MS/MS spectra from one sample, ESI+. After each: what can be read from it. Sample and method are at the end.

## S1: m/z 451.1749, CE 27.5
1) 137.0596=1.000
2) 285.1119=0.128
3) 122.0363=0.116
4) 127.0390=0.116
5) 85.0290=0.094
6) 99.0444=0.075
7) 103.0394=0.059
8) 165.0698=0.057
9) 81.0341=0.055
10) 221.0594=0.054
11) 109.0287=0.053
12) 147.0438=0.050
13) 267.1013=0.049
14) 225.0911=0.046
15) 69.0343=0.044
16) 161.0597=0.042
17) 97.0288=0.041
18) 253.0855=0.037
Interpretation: Ion C26H27O7+, likely [M+H]+ of C26H26O7; structure open. (p = 0.79).
Peaks: 69.0343 C4H5O+; 81.0341 C5H5O+; 85.0290 C4H5O2+; 97.0288 C5H5O2+; 99.0444 C5H7O2+; 103.0394 C4H7O3+; 109.0287 C6H5O2+; 122.0363 C7H6O2+•; 127.0390 C6H7O3+; 137.0596 C8H9O2+; 147.0438 C9H7O2+; 161.0597 C10H9O2+; 165.0698 C13H9+; 221.0594 C15H9O2+; 225.0911 C15H13O2+; 267.1013 C17H15O3+; 285.1119 C17H17O4+
Candidates for C26H26O7 [M+H]+, with the chance of each: 50% COc1cc(C2Oc3cc(OCCO)c4c(c3CC2O)CCc2cc(O)ccc2-4)ccc1O; 50% not listed

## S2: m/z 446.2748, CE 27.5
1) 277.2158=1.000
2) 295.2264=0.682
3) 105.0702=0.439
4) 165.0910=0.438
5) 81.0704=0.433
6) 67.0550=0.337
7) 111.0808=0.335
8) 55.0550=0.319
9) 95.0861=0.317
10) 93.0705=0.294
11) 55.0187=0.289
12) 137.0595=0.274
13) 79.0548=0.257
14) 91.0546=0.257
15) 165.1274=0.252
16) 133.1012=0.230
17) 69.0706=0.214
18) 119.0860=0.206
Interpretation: Ion C22H40NO8+, likely [M+NH4]+ of C22H36O8; structure open. (p = 0.80).
Peaks: 55.0187 C3H3O+; 55.0550 C4H7+; 67.0550 C5H7+; 69.0706 C5H9+; 79.0548 C6H7+; 81.0704 C6H9+; 91.0546 C7H7+; 93.0705 C7H9+; 95.0861 C7H11+; 105.0702 C8H9+; 111.0808 C7H11O+; 119.0860 C9H11+; 133.1012 C10H13+; 137.0595 C8H9O2+; 165.0910 C10H13O2+; 165.1274 C11H17O+; 277.2158 C18H29O2+; 295.2264 C18H31O3+

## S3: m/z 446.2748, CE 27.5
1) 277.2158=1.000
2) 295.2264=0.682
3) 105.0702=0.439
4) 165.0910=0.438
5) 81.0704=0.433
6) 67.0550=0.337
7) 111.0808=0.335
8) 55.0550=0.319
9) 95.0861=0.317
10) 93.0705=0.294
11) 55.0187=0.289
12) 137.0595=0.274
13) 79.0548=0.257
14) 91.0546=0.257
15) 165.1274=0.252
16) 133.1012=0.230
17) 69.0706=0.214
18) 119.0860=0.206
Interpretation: Ion C22H40NO8+, likely [M+NH4]+ of C22H36O8; structure open. (p = 0.80).
Peaks: 55.0187 C3H3O+; 55.0550 C4H7+; 67.0550 C5H7+; 69.0706 C5H9+; 79.0548 C6H7+; 81.0704 C6H9+; 91.0546 C7H7+; 93.0705 C7H9+; 95.0861 C7H11+; 105.0702 C8H9+; 111.0808 C7H11O+; 119.0860 C9H11+; 133.1012 C10H13+; 137.0595 C8H9O2+; 165.0910 C10H13O2+; 165.1274 C11H17O+; 277.2158 C18H29O2+; 295.2264 C18H31O3+

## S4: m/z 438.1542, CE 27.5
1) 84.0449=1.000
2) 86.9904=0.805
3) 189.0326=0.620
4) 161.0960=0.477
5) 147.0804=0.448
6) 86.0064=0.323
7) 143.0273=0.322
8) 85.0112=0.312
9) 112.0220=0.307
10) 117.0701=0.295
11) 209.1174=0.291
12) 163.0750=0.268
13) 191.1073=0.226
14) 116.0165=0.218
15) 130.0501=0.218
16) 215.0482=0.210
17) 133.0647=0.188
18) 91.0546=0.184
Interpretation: Formula candidates: C16H28N3O9S+ (100% of fragment height). Assuming C16H28N3O9S+: main product ions: 215.0482 C8H11N2O3S+, 209.1174 C12H17O3+, 191.1073 C12H15O2+, 189.0326 C6H9N2O3S+, 163.0750 C10H11O2+, 161.0960 C11H13O+, 147.0804 C10H11O+, 143.0273 C5H7N2OS+, 133.0647 C9H9O+, 130.0501 C5H8NO3+, 117.0701 C9H9+, 116.0165 C4H6NOS+, 112.0220 C5H6NS+, 91.0546 C7H7+, 86.9904 C3H3OS+, 86.0064 C3H4NS+, 85.0112 C4H5S+, 84.0449 C4H6NO+.

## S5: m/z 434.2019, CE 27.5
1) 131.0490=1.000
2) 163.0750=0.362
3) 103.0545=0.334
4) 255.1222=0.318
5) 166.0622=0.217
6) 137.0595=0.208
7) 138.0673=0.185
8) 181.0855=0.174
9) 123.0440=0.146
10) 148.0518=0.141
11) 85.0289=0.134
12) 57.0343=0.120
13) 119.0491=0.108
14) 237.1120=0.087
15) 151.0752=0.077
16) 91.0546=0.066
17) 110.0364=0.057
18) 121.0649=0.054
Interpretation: Tentatively COc1cc(C=CCO)ccc1OC(CO)COC1OC(CO)C(O)C(O)C1O or a related isomer (C19H28O10, [M+NH4]+). (p = 0.52).
Peaks: 57.0343 C3H5O+; 85.0289 C4H5O2+; 91.0546 C7H7+; 103.0545 C8H7+; 119.0491 C8H7O+; 121.0649 C8H9O+; 123.0440 C7H7O2+; 131.0490 C9H7O+; 137.0595 C8H9O2+; 138.0673 C8H10O2+•; 148.0518 C9H8O2+•; 151.0752 C9H11O2+; 163.0750 C10H11O2+; 166.0622 C9H10O3+•; 181.0855 C10H13O3+; 237.1120 C13H17O4+; 255.1222 C13H19O5+
Candidates for C19H28O10 [M+NH4]+, with the chance of each: 28% COc1cc(C=CCO)ccc1OC(CO)COC1OC(CO)C(O)C(O)C1O; 13% COc1cc(C=CCOC(CO)COC2OC(CO)C(O)C(O)C2O)ccc1O; 59% not listed

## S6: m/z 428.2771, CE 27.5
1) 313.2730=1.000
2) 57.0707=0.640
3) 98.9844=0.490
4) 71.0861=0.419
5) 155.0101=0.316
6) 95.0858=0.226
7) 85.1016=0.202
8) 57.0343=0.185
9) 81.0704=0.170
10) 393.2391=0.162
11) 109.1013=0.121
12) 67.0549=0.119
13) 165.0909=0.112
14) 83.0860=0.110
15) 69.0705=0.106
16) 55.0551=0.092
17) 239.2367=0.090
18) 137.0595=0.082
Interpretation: Ion C19H43NO7P+, likely [M+NH4]+ of C19H39O7P; structure open. Likely class: Glycerophospholipids. (p = 0.90).
Peaks: 55.0551 C4H7+; 57.0343 C3H5O+; 57.0707 C4H9+; 67.0549 C5H7+; 69.0705 C5H9+; 71.0861 C5H11+; 81.0704 C6H9+; 83.0860 C6H11+; 85.1016 C6H13+; 95.0858 C7H11+; 98.9844 H4O4P+; 109.1013 C8H13+; 137.0595 C8H9O2+; 155.0101 C3H8O5P+; 165.0909 C10H13O2+; 239.2367 C16H31O+; 393.2391 C19H38O6P+ (H2O + NH3 lost)

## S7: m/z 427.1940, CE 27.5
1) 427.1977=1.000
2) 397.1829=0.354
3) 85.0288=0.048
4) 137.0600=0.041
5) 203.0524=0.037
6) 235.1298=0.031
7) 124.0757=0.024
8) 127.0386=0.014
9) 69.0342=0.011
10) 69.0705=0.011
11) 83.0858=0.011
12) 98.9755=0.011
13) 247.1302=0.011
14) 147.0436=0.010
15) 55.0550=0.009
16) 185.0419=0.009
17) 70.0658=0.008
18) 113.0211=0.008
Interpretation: Losses from the precursor: CH2O to 397.1829. Fragments with one fitting formula: 137.0600 C8H9O2+, 124.0757 C7H10NO+, 85.0288 C4H5O2+.

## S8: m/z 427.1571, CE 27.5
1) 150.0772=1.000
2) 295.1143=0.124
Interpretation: [M+H]+ of C16H22N6O8; best candidate, uncertain: CC(O)C(NC(=O)N(C)c1ncnc2c1ncn2C1OC(CO)C(O)C1O)C(=O)O. Likely class: Purine nucleosides. (p = 0.51).
Candidates for C16H22N6O8 [M+H]+, with the chance of each: 51% CC(O)C(NC(=O)N(C)c1ncnc2c1ncn2C1OC(CO)C(O)C1O)C(=O)O; 49% not listed

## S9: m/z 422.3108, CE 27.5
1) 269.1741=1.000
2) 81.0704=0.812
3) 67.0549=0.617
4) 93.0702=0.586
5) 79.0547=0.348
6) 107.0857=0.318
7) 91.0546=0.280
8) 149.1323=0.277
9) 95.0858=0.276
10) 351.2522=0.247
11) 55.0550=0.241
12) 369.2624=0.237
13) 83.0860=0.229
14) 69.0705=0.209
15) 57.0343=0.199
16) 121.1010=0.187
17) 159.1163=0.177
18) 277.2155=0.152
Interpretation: Ion formula C21H44NO7+; adduct and structure open. (p = 0.97).
Peaks: 55.0550 C4H7+; 57.0343 C3H5O+; 67.0549 C5H7+; 69.0705 C5H9+; 79.0547 C6H7+; 81.0704 C6H9+; 83.0860 C6H11+; 91.0546 C7H7+; 93.0702 C7H9+; 95.0858 C7H11+; 107.0857 C8H11+; 121.1010 C9H13+; 149.1323 C11H17+; 159.1163 C12H15+; 277.2155 C18H29O2+; 351.2522 C21H35O4+ (H9NO3 lost); 369.2624 C21H37O5+ (2 H2O + NH3 lost)

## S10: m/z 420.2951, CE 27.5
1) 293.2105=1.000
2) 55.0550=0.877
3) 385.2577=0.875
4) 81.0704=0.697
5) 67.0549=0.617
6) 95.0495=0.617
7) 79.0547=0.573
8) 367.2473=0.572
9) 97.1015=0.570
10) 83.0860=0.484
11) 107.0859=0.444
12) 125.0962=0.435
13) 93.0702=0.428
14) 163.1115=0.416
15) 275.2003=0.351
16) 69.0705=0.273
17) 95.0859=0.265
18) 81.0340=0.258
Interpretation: Losses from the precursor: H2O + NH3 to 385.2577. Fragments with one fitting formula: 125.0962 C8H13O+, 107.0859 C8H11+, 97.1015 C7H13+, 95.0859 C7H11+, 95.0495 C6H7O+, 93.0702 C7H9+, 83.0860 C6H11+, 81.0704 C6H9+, 81.0340 C5H5O+, 79.0547 C6H7+, 69.0705 C5H9+, 67.0549 C5H7+.

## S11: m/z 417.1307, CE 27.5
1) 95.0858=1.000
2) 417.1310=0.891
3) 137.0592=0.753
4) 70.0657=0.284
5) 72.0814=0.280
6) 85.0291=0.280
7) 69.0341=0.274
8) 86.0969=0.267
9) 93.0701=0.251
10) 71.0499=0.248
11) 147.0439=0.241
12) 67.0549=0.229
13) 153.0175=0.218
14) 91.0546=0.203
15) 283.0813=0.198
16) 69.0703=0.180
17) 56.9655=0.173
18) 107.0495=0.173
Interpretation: Fragments with one fitting formula: 107.0495 C7H7O+, 95.0858 C7H11+, 93.0701 C7H9+, 91.0546 C7H7+, 86.0969 C5H12N+, 85.0291 C4H5O2+, 72.0814 C4H10N+, 70.0657 C4H8N+, 69.0703 C5H9+, 69.0341 C4H5O+, 67.0549 C5H7+. Commonly read as 91.0546 (benzyl or tropylium), 86.0969 (leucine or isoleucine immonium), 70.0657 (proline immonium), though other structures fit.

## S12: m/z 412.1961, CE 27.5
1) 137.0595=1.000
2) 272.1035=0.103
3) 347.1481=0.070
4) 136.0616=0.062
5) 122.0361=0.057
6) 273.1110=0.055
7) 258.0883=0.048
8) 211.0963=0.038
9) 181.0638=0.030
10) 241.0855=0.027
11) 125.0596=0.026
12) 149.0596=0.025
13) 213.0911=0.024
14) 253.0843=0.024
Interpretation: Ion C20H30NO8+, likely [M+NH4]+ of C20H26O8; structure open. (p = 0.75).
Peaks: 137.0595 C8H9O2+; 347.1481 C19H23O6+ (CH7NO2 lost)

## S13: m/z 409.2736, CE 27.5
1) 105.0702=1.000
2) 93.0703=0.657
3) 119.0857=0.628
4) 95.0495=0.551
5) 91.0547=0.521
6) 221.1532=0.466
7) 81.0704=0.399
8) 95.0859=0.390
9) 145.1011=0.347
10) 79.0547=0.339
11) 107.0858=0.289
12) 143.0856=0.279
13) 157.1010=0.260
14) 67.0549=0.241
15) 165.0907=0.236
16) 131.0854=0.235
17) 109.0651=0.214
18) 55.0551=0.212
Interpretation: Ion C27H37O3+, likely [M+H]+ of C27H36O3; structure open. (p = 0.79).
Peaks: 55.0551 C4H7+; 67.0549 C5H7+; 79.0547 C6H7+; 81.0704 C6H9+; 91.0547 C7H7+; 93.0703 C7H9+; 95.0495 C6H7O+; 95.0859 C7H11+; 105.0702 C8H9+; 107.0858 C8H11+; 109.0651 C7H9O+; 119.0857 C9H11+; 131.0854 C10H11+; 143.0856 C11H11+; 145.1011 C11H13+; 157.1010 C12H13+; 165.0907 C10H13O2+; 221.1532 C14H21O2+
Candidates for C27H36O3 [M+H]+, with the chance of each: 23% Apo-10'-violaxanthal, CC(C=CC=O)=CC=CC=C(C)C=CC=C(C)C=CC12OC1(C)CC(O)CC2(C)C; 5% CC(C=CC=O)=CC=CC=C(C)C=CC=C(C)C1C=C2C(C)(C)CC(O)CC2(C)O1 (in silico); 3% CC(=O)CCCC(C)(C)C(=O)C=CC(C)=CC=CC(C)=CC=CC=C(C)C=CC=O; 69% not listed

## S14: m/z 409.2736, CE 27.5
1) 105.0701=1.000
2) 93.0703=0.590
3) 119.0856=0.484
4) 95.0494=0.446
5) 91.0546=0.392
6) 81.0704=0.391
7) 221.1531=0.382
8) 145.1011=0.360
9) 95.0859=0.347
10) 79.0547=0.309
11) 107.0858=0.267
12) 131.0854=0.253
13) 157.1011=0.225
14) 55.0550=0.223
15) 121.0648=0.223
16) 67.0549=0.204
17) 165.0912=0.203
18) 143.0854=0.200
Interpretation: Ion C27H37O3+, likely [M+H]+ of C27H36O3; structure open. (p = 0.79).
Peaks: 55.0550 C4H7+; 67.0549 C5H7+; 79.0547 C6H7+; 81.0704 C6H9+; 91.0546 C7H7+; 93.0703 C7H9+; 95.0494 C6H7O+; 95.0859 C7H11+; 105.0701 C8H9+; 107.0858 C8H11+; 119.0856 C9H11+; 121.0648 C8H9O+; 131.0854 C10H11+; 143.0854 C11H11+; 145.1011 C11H13+; 157.1011 C12H13+; 165.0912 C10H13O2+; 221.1531 C14H21O2+
Candidates for C27H36O3 [M+H]+, with the chance of each: 23% Apo-10'-violaxanthal, CC(C=CC=O)=CC=CC=C(C)C=CC=C(C)C=CC12OC1(C)CC(O)CC2(C)C; 5% CC(C=CC=O)=CC=CC=C(C)C=CC=C(C)C1C=C2C(C)(C)CC(O)CC2(C)O1 (in silico); 3% CC(=O)CCCC(C)(C)C(=O)C=CC(C)=CC=CC(C)=CC=CC=C(C)C=CC=O; 69% not listed

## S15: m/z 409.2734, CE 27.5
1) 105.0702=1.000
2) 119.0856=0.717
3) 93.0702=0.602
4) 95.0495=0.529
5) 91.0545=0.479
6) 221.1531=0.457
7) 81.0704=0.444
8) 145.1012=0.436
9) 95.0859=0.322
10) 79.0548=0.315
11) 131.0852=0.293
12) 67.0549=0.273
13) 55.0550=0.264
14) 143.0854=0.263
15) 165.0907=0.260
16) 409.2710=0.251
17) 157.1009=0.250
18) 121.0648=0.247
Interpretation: Ion C27H37O3+, likely [M+H]+ of C27H36O3; structure open. (p = 0.80).
Peaks: 55.0550 C4H7+; 67.0549 C5H7+; 79.0548 C6H7+; 81.0704 C6H9+; 91.0545 C7H7+; 93.0702 C7H9+; 95.0495 C6H7O+; 95.0859 C7H11+; 105.0702 C8H9+; 119.0856 C9H11+; 121.0648 C8H9O+; 131.0852 C10H11+; 143.0854 C11H11+; 145.1012 C11H13+; 157.1009 C12H13+; 165.0907 C10H13O2+; 221.1531 C14H21O2+; 409.2710 precursor
Candidates for C27H36O3 [M+H]+, with the chance of each: 23% Apo-10'-violaxanthal, CC(C=CC=O)=CC=CC=C(C)C=CC=C(C)C=CC12OC1(C)CC(O)CC2(C)C; 5% CC(C=CC=O)=CC=CC=C(C)C=CC=C(C)C1C=C2C(C)(C)CC(O)CC2(C)O1 (in silico); 3% CC(=O)CCCC(C)(C)C(=O)C=CC(C)=CC=CC(C)=CC=CC=C(C)C=CC=O; 69% not listed

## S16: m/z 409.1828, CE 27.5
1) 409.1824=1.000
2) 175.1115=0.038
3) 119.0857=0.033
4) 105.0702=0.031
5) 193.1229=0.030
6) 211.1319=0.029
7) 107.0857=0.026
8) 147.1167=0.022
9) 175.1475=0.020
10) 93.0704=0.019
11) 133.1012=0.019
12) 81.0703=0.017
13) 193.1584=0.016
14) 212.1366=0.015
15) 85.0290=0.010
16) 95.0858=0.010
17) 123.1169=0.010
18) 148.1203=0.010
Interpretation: Fragments with one fitting formula: 147.1167 C11H15+, 133.1012 C10H13+, 123.1169 C9H15+, 119.0857 C9H11+, 107.0857 C8H11+, 105.0702 C8H9+, 95.0858 C7H11+, 93.0704 C7H9+, 85.0290 C4H5O2+, 81.0703 C6H9+.

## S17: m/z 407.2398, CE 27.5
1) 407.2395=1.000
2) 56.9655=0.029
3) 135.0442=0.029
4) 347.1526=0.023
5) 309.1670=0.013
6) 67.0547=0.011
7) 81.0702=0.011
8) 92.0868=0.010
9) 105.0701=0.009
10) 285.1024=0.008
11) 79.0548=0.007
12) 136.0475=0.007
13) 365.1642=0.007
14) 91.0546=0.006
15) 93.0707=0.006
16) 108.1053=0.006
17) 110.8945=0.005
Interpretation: Fragments with one fitting formula: 105.0701 C8H9+, 91.0546 C7H7+, 81.0702 C6H9+, 79.0548 C6H7+, 67.0547 C5H7+. Commonly read as 91.0546 (benzyl or tropylium), though other structures fit.

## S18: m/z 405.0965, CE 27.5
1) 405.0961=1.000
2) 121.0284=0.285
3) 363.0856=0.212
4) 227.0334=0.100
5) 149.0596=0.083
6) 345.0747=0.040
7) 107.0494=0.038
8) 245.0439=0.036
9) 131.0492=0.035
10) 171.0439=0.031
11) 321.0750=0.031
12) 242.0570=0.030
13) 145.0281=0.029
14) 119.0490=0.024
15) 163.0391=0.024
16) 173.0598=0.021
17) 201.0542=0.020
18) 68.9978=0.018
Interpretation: Ion C23H17O7+, likely [M+H]+ of C23H16O7; structure open. (p = 0.85).
Peaks: 68.9978 C3HO2+; 107.0494 C7H7O+; 119.0490 C8H7O+; 121.0284 C7H5O2+; 131.0492 C9H7O+; 145.0281 C9H5O2+; 149.0596 C9H9O2+; 163.0391 C9H7O3+; 171.0439 C11H7O2+; 173.0598 C11H9O2+; 201.0542 C12H9O3+; 227.0334 C13H7O4+; 242.0570 C14H10O4+•; 245.0439 C13H9O5+; 321.0750 C19H13O5+ (C4H4O2 lost); 345.0747 C21H13O5+ (C2H4O2 lost); 363.0856 C21H15O6+ (C2H2O lost); 405.0961 precursor

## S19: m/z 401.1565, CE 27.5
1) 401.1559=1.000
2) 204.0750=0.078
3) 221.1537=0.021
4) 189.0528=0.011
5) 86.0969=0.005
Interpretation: Ion C20H26NaO7+, likely [M+Na]+ of C20H26O7; structure open. (p = 0.72).
Peaks: 189.0528 C9H10NaO3+; 204.0750 C10H13NaO3+•; 221.1537 C14H21O2+; 401.1559 precursor
Candidates for C20H26O7 [M+Na]+, with the chance of each: 10% CCc1cc(OC)c(OC(CO)C(O)c2ccc(OC)c(O)c2)c(OC)c1 (in silico); 10% 4,7,9,9'-Tetrahydroxy-3,3'-dimethoxy-8-O-4'-neolignan, COc1cc(C(O)C(CO)Oc2ccc(CCCO)cc2OC)ccc1O; 80% not listed

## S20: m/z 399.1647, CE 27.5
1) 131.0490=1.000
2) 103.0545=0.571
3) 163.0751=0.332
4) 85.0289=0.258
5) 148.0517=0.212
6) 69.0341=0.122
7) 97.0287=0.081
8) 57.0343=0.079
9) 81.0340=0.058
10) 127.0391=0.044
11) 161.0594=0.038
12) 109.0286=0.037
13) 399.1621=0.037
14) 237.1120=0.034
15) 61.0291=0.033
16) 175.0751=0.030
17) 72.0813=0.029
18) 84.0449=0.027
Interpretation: Tentatively COc1cc(C=CCO)ccc1OC(CO)COC1OC(CO)C(O)C(O)C1O or a related isomer (C19H28O10, [M+H-H2O]+). (p = 0.50).
Peaks: 57.0343 C3H5O+; 69.0341 C4H5O+; 81.0340 C5H5O+; 85.0289 C4H5O2+; 97.0287 C5H5O2+; 103.0545 C8H7+; 127.0391 C6H7O3+; 131.0490 C9H7O+; 148.0517 C9H8O2+•; 163.0751 C10H11O2+; 399.1621 precursor
Candidates for C19H28O10 [M+H-H2O]+, with the chance of each: 14% COc1cc(C=CCO)ccc1OC(CO)COC1OC(CO)C(O)C(O)C1O; 4% COc1cc(C=CCOC(CO)COC2OC(CO)C(O)C(O)C2O)ccc1O; 82% not listed

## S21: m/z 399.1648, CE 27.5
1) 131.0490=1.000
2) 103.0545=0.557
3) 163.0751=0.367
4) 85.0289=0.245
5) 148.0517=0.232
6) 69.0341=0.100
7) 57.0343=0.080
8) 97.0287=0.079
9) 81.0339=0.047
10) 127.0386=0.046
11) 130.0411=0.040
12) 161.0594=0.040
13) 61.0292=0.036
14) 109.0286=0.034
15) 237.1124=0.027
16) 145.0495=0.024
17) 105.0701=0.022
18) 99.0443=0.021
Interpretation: Tentatively COc1cc(C=CCO)ccc1OC(CO)COC1OC(CO)C(O)C(O)C1O or a related isomer (C19H28O10, [M+H-H2O]+). (p = 0.50).
Peaks: 57.0343 C3H5O+; 69.0341 C4H5O+; 81.0339 C5H5O+; 85.0289 C4H5O2+; 97.0287 C5H5O2+; 103.0545 C8H7+; 127.0386 C6H7O3+; 131.0490 C9H7O+; 148.0517 C9H8O2+•; 161.0594 C10H9O2+; 163.0751 C10H11O2+
Candidates for C19H28O10 [M+H-H2O]+, with the chance of each: 14% COc1cc(C=CCO)ccc1OC(CO)COC1OC(CO)C(O)C(O)C1O; 4% COc1cc(C=CCOC(CO)COC2OC(CO)C(O)C(O)C2O)ccc1O; 82% not listed

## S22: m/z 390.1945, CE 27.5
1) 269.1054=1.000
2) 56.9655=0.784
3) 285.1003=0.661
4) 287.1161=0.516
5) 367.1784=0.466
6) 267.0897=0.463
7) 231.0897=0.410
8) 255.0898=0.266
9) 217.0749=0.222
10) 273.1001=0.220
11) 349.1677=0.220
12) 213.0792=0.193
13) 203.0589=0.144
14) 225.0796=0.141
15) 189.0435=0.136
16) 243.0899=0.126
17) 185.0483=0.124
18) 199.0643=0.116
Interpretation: Reads as metal adduct ion. (p = 0.69).

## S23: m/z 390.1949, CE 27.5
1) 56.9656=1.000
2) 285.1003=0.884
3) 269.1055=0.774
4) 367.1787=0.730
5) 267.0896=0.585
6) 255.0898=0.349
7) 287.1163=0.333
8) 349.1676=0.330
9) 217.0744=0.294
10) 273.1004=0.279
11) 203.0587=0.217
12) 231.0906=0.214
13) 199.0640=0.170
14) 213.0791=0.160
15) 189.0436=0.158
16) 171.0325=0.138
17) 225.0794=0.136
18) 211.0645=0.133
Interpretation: Reads as metal adduct ion. (p = 0.69).

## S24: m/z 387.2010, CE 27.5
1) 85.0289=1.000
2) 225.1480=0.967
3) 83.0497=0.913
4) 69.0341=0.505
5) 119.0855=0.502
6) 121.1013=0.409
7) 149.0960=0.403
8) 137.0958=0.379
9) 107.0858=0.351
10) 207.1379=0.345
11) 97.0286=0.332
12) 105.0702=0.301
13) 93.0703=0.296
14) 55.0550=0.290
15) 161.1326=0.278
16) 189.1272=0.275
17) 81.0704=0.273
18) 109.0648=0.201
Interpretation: Ion C19H31O8+, likely [M+H]+ of C19H30O8; structure open. (p = 0.75).
Peaks: 55.0550 C4H7+; 69.0341 C4H5O+; 81.0704 C6H9+; 83.0497 C5H7O+; 85.0289 C4H5O2+; 93.0703 C7H9+; 97.0286 C5H5O2+; 105.0702 C8H9+; 107.0858 C8H11+; 109.0648 C7H9O+; 119.0855 C9H11+; 121.1013 C9H13+; 137.0958 C9H13O+; 149.0960 C10H13O+; 161.1326 C12H17+; 189.1272 C13H17O+; 207.1379 C13H19O2+; 225.1480 C13H21O3+

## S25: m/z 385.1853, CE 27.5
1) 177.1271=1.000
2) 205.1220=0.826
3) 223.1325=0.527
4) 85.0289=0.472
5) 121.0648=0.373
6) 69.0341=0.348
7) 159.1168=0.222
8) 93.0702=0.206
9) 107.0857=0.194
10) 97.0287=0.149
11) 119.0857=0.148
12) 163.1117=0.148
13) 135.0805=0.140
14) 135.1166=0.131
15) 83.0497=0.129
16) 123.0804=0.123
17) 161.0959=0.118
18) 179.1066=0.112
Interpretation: Ion C19H29O8+, likely [M+H]+ of C19H28O8; structure open. (p = 0.82).
Peaks: 69.0341 C4H5O+; 83.0497 C5H7O+; 85.0289 C4H5O2+; 93.0702 C7H9+; 97.0287 C5H5O2+; 107.0857 C8H11+; 119.0857 C9H11+; 121.0648 C8H9O+; 123.0804 C8H11O+; 135.0805 C9H11O+; 135.1166 C10H15+; 159.1168 C12H15+; 161.0959 C11H13O+; 163.1117 C11H15O+; 177.1271 C12H17O+; 179.1066 C11H15O2+; 205.1220 C13H17O2+; 223.1325 C13H19O3+

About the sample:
Organism listed for the study: Cycas revoluta
Mass spectrometer: Q Exactive
Project: Reference metabolome of Cycas revoluta, several tissues, redundant spectra removed
